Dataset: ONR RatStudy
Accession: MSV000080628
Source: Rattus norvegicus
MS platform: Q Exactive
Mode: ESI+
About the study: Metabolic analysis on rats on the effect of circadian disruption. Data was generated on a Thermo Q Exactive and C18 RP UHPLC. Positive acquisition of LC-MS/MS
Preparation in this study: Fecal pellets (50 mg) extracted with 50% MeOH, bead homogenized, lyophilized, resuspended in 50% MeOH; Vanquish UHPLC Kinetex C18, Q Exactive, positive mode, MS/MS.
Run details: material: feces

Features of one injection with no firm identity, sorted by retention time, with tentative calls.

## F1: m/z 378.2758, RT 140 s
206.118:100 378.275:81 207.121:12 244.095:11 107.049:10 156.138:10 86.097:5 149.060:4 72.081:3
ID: Likely formula C21H35N3O3 ([M+H]+, ion C21H36N3O3+). Class: Phenols. Estimated probability 0.83.
Structure candidates for C21H35N3O3 [M+H]+, most likely first: CCCCC(=O)NCCCCNCCCNC(=O)CCc1ccc(O)cc1 (in silico) 0.14 | other 0.86
Peaks: 378.275 = precursor | 206.118 = C12H16NO2+ | 156.138 = C9H18NO+ | 149.060 = C9H9O2+ | 107.049 = C7H7O+ | 86.097 = C5H12N+

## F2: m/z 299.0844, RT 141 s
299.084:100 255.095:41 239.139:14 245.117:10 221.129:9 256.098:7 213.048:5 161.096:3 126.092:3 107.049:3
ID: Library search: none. Formula: undetermined. Mass differences fit CO2 to 255.095.

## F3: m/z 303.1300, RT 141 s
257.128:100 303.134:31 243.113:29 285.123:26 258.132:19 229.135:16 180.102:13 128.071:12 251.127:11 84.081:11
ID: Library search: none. Formula: undetermined. Low-mass fragments fit 84.081 C5H10N+.

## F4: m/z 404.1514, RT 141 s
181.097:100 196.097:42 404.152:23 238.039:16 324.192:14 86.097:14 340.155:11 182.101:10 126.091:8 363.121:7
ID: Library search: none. Formula: undetermined. Low-mass fragments fit 86.097 C5H12N+.

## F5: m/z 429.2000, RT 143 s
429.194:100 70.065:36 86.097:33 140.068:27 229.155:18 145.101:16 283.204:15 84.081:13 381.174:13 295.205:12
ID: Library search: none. Formula: undetermined. Low-mass fragments fit 145.101 C11H13+, 86.097 C5H12N+, 84.081 C5H10N+, 70.065 C4H8N+. Often a marker: 86.097 (leucine or isoleucine immonium), 84.081 (lysine or pipecolate immonium), 70.065 (proline immonium); isomers are possible.

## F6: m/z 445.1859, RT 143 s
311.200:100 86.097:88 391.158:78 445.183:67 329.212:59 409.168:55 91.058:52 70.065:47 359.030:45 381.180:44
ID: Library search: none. Formula: undetermined. Low-mass fragments fit 86.097 C5H12N+, 70.065 C4H8N+. Often a marker: 86.097 (leucine or isoleucine immonium), 70.065 (proline immonium); isomers are possible.

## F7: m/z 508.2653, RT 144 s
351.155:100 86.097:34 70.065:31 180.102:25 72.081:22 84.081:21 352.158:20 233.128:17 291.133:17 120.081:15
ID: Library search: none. Ranked ion formulas (unconfirmed): C25H38N3O8+, score 0.09. Low-mass fragments fit 120.081 C8H10N+, 86.097 C5H12N+, 84.081 C5H10N+, 72.081 C4H10N+, 70.065 C4H8N+. Often a marker: 120.081 (phenylalanine immonium), 86.097 (leucine or isoleucine immonium), 84.081 (lysine or pipecolate immonium); isomers are possible.

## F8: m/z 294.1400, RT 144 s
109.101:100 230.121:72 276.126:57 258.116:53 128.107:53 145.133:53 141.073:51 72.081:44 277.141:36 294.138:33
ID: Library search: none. Formula: undetermined. Low-mass fragments fit 72.081 C4H10N+.

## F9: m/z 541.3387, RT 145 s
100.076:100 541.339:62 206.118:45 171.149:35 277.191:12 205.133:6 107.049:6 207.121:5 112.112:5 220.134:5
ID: Likely formula C30H44N4O5 ([M+H]+, ion C30H45N4O5+). Estimated probability 0.84.
Structure candidates for C30H44N4O5 [M+H]+, most likely first: CC(=O)NCCCNCCCCN(CCCNC(=O)CCc1ccc(O)cc1)C(=O)CCc1ccc(O)cc1 (in silico) 0.20 | other 0.80
Peaks: 541.339 = precursor | 277.191 = C16H25N2O2+ | 220.134 = C13H18NO2+ | 206.118 = C12H16NO2+ | 205.133 = C12H17N2O+ | 171.149 = C9H19N2O+ | 112.112 = C7H14N+ | 107.049 = C7H7O+ | 100.076 = C5H10NO+

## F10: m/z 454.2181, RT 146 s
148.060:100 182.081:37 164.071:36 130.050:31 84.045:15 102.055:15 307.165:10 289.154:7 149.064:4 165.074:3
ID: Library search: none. Ranked ion formulas (unconfirmed): C21H32N3O8+, score 0.16. Low-mass fragments fit 130.050 C5H8NO3+, 102.055 C4H8NO2+, 84.045 C4H6NO+. Often a marker: 84.045 (glutamate or glutamine fragment); isomers are possible.

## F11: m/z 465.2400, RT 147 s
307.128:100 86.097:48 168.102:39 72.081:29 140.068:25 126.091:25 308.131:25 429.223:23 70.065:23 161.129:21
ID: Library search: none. Formula: undetermined. Low-mass fragments fit 86.097 C5H12N+, 72.081 C4H10N+, 70.065 C4H8N+. Often a marker: 86.097 (leucine or isoleucine immonium), 70.065 (proline immonium); isomers are possible.

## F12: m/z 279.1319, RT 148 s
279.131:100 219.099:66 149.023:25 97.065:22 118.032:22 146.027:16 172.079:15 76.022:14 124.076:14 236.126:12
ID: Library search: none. Formula: undetermined. Mass differences fit HNCO to 236.126.

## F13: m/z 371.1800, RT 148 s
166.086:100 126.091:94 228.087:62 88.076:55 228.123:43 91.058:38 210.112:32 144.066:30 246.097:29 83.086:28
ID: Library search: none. Formula: undetermined. Low-mass fragments fit 144.066 C6H10NO3+, 88.076 C4H10NO+, 83.086 C6H11+.

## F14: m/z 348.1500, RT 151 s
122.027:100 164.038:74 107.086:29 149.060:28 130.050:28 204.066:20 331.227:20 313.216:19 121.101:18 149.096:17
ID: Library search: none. Formula: undetermined. Low-mass fragments fit 130.050 C5H8NO3+, 107.086 C8H11+.

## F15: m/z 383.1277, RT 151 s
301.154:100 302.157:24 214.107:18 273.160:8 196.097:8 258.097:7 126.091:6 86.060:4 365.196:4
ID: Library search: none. Ranked ion formulas (unconfirmed): C17H23N2O6S+, score 0.13.

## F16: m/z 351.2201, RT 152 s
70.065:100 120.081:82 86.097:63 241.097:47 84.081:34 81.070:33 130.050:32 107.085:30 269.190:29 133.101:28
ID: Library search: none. Formula: undetermined. Low-mass fragments fit 133.101 C10H13+, 130.050 C5H8NO3+, 120.081 C8H10N+, 107.085 C8H11+, 86.097 C5H12N+, 84.081 C5H10N+, 81.070 C6H9+, 70.065 C4H8N+. Often a marker: 120.081 (phenylalanine immonium), 86.097 (leucine or isoleucine immonium), 84.081 (lysine or pipecolate immonium); isomers are possible.

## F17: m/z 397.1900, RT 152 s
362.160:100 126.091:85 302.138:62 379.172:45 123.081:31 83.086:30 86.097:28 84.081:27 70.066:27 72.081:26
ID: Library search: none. Formula: undetermined. Low-mass fragments fit 86.097 C5H12N+, 84.081 C5H10N+, 83.086 C6H11+, 72.081 C4H10N+, 70.066 C4H8N+. Often a marker: 86.097 (leucine or isoleucine immonium), 84.081 (lysine or pipecolate immonium), 70.066 (proline immonium); isomers are possible.

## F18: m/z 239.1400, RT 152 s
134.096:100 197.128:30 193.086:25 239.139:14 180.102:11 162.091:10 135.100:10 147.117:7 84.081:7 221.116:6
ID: Best ion formula, uncertain: C12H19N2O3+. This scan alone may not settle the call. Estimated probability 0.67.
Peaks: 239.139 = precursor | 197.128 = C10H17N2O2+ (loss of C2H2O) | 193.086 = C11H13O3+ (loss of CH6N2) | 180.102 = C10H14NO2+ (loss of C2H5NO) | 162.091 = C10H12NO+ (loss of C2H7NO2) | 147.117 = C11H15+ (loss of CH4N2O3) | 134.096 = C9H12N+ | 84.081 = C5H10N+

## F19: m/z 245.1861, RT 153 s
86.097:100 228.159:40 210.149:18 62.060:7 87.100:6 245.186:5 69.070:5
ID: Likely formula C12H24N2O3 ([M+H]+, ion C12H25N2O3+). This scan alone may not settle the call. Estimated probability 0.81.
Structure candidates for C12H24N2O3 [M+H]+, most likely first: N'-(2-hydroxyethyl)decanediamide, NC(=O)CCCCCCCCC(=O)NCCO 0.18 | NCCCCCNC(=O)CCCCCC(=O)O (in silico) 0.06 | 10-(2-aminoethylamino)-10-oxodecanoic acid, NCCNC(=O)CCCCCCCCC(=O)O 0.04 | other 0.72
Peaks: 245.186 = precursor | 228.159 = C12H22NO3+ (loss of NH3) | 210.149 = C12H20NO2+ (loss of H2O + NH3) | 86.097 = C5H12N+ | 69.070 = C5H9+ | 62.060 = C2H8NO+

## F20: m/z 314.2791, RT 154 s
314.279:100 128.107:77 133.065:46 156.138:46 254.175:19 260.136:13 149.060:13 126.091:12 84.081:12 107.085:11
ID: Likely formula C17H35N3O2 ([M+H]+, ion C17H36N3O2+). This scan alone may not settle the call. Estimated probability 0.83.
Peaks: 314.279 = precursor | 156.138 = C9H18NO+ | 149.060 = C9H9O2+ | 133.065 = C9H9O+ | 128.107 = C7H14NO+ | 126.091 = C7H12NO+ | 107.085 = C8H11+ | 84.081 = C5H10N+

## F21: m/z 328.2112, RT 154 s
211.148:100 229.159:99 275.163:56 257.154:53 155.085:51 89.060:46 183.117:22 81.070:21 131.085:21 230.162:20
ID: Likely formula C17H26O5 ([M+NH4]+, ion C17H30NO5+). Estimated probability 0.86.
Peaks: 275.163 = C17H23O3+ (loss of 2 H2O + NH3) | 257.154 = C17H21O2+ (loss of H9NO3) | 229.159 = C16H21O+ (loss of CH9NO4) | 211.148 = C16H19+ | 183.117 = C14H15+ | 155.085 = C12H11+ | 131.085 = C10H11+ | 81.070 = C6H9+

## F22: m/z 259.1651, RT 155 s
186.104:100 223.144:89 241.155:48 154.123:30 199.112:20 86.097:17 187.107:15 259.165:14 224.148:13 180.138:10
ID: Composition C12H23N2O4+; not identified further. Estimated probability 0.99.
Peaks: 259.165 = precursor | 241.155 = C12H21N2O3+ (loss of H2O) | 223.144 = C12H19N2O2+ (loss of 2 H2O) | 180.138 = C11H18NO+ (loss of CH5NO3) | 154.123 = C9H16NO+ | 86.097 = C5H12N+

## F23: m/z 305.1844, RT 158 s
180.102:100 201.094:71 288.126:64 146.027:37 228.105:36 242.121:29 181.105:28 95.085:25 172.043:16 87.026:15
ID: Composition C17H25N2O3+; not identified further. This scan alone may not settle the call. Some main peaks are unassigned, so the spectrum may be mixed.

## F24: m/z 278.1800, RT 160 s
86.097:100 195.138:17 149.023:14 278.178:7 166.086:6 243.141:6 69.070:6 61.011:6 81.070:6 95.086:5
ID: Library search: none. Ranked ion formulas (unconfirmed): C13H28NO3S+, score 0.41. Low-mass fragments fit 86.097 C5H12N+, 69.070 C5H9+. Often a marker: 86.097 (leucine or isoleucine immonium); isomers are possible.

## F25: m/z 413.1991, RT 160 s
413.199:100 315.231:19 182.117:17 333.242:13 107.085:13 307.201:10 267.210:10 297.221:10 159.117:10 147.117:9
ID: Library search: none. Formula: undetermined. Mass differences fit SO3 to 333.242. Low-mass fragments fit 159.117 C12H15+, 147.117 C11H15+, 107.085 C8H11+.

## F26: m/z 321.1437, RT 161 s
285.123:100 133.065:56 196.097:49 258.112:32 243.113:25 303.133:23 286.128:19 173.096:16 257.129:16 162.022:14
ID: Best ion formula, uncertain: C16H21N2O5+. This spectrum alone may not be enough to confirm it. Estimated probability 0.56.
Structure candidates for C16H20N2O5 [M+H]+, most likely first: NC(Cc1cn(C2CC(O)C(CO)O2)c2ccccc12)C(=O)O (in silico) 0.10 | other 0.90
Peaks: 303.133 = C16H19N2O4+ (loss of H2O) | 285.123 = C16H17N2O3+ (loss of 2 H2O) | 258.112 = C15H16NO3+ (loss of CH5NO2) | 257.129 = C15H17N2O2+ (loss of CH2O2 + H2O) | 243.113 = C14H15N2O2+ (loss of C2H6O3) | 196.097 = C10H14NO3+ | 173.096 = C12H13O+ | 133.065 = C9H9O+

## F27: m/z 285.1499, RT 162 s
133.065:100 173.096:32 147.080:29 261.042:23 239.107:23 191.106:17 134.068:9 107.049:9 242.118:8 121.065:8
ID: Likely formula C18H20O3 ([M+H]+, ion C18H21O3+). Estimated probability 0.84.
Structure candidates, most likely first: CC1c2cc(CCCO)ccc2OC1c1ccc(O)cc1 as [M+H]+ 0.07 | Enterodiol, OCC(Cc1cccc(O)c1)C(CO)Cc1cccc(O)c1 as [M+H-H2O]+ 0.05 | other 0.88
Peaks: 239.107 = C16H15O2+ (loss of C2H6O) | 191.106 = C12H15O2+ (loss of C6H6O) | 173.096 = C12H13O+ | 147.080 = C10H11O+ | 133.065 = C9H9O+ | 121.065 = C8H9O+ | 107.049 = C7H7O+

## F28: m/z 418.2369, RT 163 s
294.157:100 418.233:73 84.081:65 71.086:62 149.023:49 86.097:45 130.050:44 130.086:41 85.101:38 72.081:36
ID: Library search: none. Formula: undetermined. Low-mass fragments fit 130.050 C5H8NO3+, 86.097 C5H12N+, 85.101 C6H13+, 84.081 C5H10N+, 72.081 C4H10N+, 71.086 C5H11+. Often a marker: 86.097 (leucine or isoleucine immonium), 84.081 (lysine or pipecolate immonium); isomers are possible.

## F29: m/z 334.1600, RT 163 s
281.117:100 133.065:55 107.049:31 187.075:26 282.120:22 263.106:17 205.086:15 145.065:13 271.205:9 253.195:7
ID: Likely metal adduct ion. Estimated probability 0.56.

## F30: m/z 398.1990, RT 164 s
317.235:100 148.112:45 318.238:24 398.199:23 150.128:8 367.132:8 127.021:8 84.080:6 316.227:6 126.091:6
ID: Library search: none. Ranked ion formulas (unconfirmed): C20H32NO5S+, score 0.21. Low-mass fragments fit 150.128 C10H16N+, 148.112 C10H14N+, 84.080 C5H10N+.
